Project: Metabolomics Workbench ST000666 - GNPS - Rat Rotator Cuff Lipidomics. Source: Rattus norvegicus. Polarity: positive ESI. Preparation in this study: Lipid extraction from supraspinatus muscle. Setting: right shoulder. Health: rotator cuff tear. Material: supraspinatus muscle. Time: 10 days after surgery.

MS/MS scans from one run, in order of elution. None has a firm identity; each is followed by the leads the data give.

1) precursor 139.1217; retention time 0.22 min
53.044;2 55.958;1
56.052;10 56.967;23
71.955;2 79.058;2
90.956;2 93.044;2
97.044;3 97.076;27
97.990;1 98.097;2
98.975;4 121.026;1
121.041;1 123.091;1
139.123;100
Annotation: By mass alone: 98.097 C6H12N+, 97.076 C5H9N2+.

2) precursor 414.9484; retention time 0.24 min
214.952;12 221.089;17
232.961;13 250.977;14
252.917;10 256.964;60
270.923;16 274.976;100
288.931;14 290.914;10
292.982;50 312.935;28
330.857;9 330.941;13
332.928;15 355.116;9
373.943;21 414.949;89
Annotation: Reads as inorganic or metal-containing ion.

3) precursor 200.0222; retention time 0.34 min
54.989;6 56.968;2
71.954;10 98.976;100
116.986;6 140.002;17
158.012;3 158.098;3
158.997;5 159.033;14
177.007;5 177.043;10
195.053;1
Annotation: Probably not a sample metabolite as such: calcium adduct ion, CaC6H10NO4+.

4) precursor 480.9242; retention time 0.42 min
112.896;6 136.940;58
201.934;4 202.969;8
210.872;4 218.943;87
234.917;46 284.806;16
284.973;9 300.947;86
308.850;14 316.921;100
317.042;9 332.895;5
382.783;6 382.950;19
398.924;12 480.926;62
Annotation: Reads as inorganic or metal-containing ion.

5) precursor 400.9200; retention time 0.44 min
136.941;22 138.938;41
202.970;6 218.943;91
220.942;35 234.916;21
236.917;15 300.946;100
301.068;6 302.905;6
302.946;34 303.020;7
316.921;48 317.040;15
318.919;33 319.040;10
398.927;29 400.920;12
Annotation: Reads as inorganic or metal-containing ion.

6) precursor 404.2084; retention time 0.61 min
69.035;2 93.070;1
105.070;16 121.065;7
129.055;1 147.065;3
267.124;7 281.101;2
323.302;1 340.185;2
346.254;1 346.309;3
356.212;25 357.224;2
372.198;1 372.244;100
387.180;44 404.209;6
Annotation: Composition C22H30NO6+; not identified further. This scan alone may not settle the call. Much of the strong signal is not assigned to this ion.

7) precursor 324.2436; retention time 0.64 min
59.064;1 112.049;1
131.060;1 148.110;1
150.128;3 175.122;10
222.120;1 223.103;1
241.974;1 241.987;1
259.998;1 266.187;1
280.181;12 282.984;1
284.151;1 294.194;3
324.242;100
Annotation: Ranked ion formulas (unconfirmed): C21H30N3+ 0.32. By mass alone: 150.128 C10H16N+, 131.060 C8H7N2+.

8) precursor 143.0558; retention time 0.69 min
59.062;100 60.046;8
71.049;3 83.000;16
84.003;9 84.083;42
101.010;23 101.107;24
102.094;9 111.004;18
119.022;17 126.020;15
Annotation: Mass differences fit C3H6 to 101.010.

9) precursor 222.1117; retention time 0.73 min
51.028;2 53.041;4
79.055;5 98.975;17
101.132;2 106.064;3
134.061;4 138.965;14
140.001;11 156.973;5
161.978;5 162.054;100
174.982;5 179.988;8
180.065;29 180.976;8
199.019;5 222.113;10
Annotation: Ion C12H16NO3+, likely [M+H]+ of C12H15NO3; structure open.
Peak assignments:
  222.113 C12H16NO3+ precursor
  180.065 C9H10NO3+
  162.054 C9H8NO2+
  134.061 C8H8NO+
  79.055 C6H7+

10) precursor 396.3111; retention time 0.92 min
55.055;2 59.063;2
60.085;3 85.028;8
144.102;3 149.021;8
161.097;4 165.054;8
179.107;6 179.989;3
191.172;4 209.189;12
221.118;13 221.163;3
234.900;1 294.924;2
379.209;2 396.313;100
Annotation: Ion formula probably C23H42NO4+.
Peak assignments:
  396.313 C23H42NO4+ precursor
  209.189 C14H25O+
  179.107 C11H15O2+
  165.054 C9H9O3+
  161.097 C11H13O+
  144.102 C7H14NO2+
  85.028 C4H5O2+

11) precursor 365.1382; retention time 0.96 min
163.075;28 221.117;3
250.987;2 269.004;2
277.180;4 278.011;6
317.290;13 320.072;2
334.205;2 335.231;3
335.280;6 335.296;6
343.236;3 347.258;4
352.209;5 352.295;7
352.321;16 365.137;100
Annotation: Ion formula probably C20H22NaO5+. Another ion of the same compound would help confirm this.

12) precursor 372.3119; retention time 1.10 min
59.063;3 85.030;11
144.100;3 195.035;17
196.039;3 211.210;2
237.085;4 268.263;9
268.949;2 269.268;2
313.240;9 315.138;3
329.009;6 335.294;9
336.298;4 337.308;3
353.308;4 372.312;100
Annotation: Ion formula probably C21H42NO4+.

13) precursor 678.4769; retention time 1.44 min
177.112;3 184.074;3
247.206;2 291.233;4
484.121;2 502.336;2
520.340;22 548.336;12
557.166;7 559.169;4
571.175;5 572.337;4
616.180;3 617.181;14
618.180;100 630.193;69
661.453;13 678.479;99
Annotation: Ion formula probably C35H68NO11+. This scan alone may not settle the call. Much of the strong signal is not assigned to this ion.

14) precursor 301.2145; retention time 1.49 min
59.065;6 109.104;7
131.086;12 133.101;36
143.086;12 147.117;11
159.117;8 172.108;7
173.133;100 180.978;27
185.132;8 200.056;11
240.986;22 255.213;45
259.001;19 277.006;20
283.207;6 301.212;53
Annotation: By mass alone: 173.133 C13H17+, 159.117 C12H15+, 147.117 C11H15+, 133.101 C10H13+.

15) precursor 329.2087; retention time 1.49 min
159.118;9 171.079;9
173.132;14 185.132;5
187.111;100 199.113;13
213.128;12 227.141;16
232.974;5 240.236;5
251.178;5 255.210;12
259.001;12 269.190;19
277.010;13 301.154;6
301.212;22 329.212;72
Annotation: Ranked ion formulas (unconfirmed): C16H29N2O5+ 0.30. Mass differences fit CO to 301.212. By mass alone: 173.132 C13H17+, 159.118 C12H15+.

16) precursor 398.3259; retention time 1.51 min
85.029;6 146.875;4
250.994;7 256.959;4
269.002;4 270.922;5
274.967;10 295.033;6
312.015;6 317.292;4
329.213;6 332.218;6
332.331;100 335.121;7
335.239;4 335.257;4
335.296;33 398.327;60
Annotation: Ion formula probably C23H44NO4+.

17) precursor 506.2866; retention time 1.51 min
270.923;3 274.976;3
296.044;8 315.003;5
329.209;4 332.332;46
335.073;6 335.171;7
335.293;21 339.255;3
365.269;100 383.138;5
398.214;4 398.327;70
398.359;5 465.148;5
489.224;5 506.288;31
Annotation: Ranked ion formulas (unconfirmed): C24H45NO8P+ 0.18. Mass differences fit C2H8NO4P to 365.269.

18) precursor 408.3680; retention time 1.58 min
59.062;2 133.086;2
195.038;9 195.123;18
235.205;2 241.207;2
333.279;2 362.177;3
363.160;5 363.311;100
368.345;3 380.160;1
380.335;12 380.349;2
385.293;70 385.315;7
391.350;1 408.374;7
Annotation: Mass differences fit C2H4 to 380.335, C2H7N to 363.311.

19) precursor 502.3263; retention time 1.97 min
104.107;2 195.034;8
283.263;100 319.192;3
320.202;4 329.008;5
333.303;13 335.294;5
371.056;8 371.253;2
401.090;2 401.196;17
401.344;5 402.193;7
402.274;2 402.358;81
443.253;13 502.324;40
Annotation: Tentatively the lipid LPC O-16:1 (C24H50NO6P, [M+Na]+). Another ion of the same compound would help confirm this.
Peak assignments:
  502.324 C24H50NNaO6P+ precursor
  443.253 C21H41NaO6P+
  283.263 C18H35O2+

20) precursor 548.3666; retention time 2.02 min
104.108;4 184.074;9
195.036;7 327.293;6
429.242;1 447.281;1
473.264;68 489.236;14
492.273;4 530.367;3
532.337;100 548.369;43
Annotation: Ion C28H55NO7P+, likely [M+H]+ of C28H54NO7P; structure open. Class: Glycerophospholipids.
Peak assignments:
  548.369 C28H55NO7P+ precursor
  532.337 C27H51NO7P+
  184.074 C5H15NO4P+

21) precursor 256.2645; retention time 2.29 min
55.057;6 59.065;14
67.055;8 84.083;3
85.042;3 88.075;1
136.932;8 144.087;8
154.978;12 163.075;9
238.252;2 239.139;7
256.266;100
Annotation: By mass alone: 88.075 C4H10NO+.

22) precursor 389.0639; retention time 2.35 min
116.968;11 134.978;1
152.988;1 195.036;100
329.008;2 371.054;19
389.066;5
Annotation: The ion at 195.036 would be the monomer if this is a proton-bound dimer. Mass differences fit H2O to 371.054.

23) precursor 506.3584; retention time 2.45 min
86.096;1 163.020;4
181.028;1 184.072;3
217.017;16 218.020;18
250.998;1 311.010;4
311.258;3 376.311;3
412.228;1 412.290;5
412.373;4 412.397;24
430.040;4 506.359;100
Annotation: Ion formula probably C26H53NO6P+. Another ion of the same compound would help confirm this.

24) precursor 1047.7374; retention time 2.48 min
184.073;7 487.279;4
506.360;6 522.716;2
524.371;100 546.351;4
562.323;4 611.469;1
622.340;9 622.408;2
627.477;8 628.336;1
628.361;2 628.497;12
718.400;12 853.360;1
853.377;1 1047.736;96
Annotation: Ion formula probably C52H109N2O14P2+. Another ion of the same compound would help confirm this.

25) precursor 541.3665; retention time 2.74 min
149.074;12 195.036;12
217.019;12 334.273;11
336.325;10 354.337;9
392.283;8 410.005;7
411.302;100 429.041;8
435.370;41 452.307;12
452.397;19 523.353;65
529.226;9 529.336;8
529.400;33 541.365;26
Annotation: Ranked ion formulas (unconfirmed): C29H53N2O5S+ 0.29. Mass differences fit H2O to 523.353.
